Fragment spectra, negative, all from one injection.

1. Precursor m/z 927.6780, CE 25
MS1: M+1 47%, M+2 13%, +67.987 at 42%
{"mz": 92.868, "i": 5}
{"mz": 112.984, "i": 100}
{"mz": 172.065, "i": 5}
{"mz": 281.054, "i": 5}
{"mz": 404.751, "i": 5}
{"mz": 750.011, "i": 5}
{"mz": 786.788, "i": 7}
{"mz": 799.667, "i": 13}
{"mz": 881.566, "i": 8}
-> The ion is C49H97N2NaO10P-. This ion alone may not settle the call. Retention time: 12.1 min.

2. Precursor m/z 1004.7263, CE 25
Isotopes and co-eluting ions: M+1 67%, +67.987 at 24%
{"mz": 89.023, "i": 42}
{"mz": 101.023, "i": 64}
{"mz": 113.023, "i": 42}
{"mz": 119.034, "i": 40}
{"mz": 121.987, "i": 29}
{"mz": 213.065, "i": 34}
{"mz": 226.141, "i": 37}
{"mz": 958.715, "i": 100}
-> Tentative composition C54H102NO15-. Retention time: 12.1 min.

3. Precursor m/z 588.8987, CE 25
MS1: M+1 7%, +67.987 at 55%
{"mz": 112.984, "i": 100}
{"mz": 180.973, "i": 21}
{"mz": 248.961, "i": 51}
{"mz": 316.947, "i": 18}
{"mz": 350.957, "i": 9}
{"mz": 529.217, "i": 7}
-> Likely inorganic or metal-containing ion. Retention time: 12.1 min.

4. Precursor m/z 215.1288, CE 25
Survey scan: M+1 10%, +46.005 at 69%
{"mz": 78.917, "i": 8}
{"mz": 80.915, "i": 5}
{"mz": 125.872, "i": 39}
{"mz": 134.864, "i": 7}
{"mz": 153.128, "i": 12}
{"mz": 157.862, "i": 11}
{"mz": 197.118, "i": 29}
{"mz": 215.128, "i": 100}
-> Likely formula C11H20O4 ([M-H]-, ion C11H19O4-). Retention time: 12.2 min.

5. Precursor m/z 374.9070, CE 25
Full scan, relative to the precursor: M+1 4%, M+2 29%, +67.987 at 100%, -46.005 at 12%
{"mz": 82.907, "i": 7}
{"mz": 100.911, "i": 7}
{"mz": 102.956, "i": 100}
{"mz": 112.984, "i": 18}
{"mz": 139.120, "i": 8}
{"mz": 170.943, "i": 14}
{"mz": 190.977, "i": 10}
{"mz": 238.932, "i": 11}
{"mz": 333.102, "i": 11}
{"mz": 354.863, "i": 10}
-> Likely salt cluster ion: C5H5O10ClNa5-. This scan alone may not settle the call. Retention time: 12.2 min.

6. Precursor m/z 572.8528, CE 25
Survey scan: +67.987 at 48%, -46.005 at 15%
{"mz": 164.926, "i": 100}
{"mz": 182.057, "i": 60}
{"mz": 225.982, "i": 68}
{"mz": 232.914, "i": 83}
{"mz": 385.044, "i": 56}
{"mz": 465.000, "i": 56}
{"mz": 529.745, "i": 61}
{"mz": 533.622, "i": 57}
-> Likely inorganic or metal-containing ion. Retention time: 12.2 min.

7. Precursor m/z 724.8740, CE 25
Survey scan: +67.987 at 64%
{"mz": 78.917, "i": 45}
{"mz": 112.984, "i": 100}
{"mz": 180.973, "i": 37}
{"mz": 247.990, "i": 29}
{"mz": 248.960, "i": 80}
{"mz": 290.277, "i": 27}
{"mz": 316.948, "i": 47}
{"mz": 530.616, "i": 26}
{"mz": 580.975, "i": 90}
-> Likely salt cluster ion: C11H7O18F6Na8-. Retention time: 12.2 min.

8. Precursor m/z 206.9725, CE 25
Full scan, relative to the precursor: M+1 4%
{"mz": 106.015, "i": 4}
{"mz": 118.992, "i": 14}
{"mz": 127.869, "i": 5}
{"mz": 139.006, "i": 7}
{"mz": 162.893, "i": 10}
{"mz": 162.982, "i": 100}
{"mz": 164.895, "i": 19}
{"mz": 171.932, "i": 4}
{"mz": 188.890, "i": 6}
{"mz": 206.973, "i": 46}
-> Likely inorganic or metal-containing ion. Retention time: 12.3 min.

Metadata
Organism: Homo sapiens
Acquired on: Thermo Q Exactive Orbitrap
This injection: blank injection
Genotype: control shRNA (shNC)
Strain: RCC4
Extract: methanol-chloroform lipid extraction
Material: renal cancer cells
Medium: DMEM with 10% fetal bovine serum
Method: negative ion mode
Dataset: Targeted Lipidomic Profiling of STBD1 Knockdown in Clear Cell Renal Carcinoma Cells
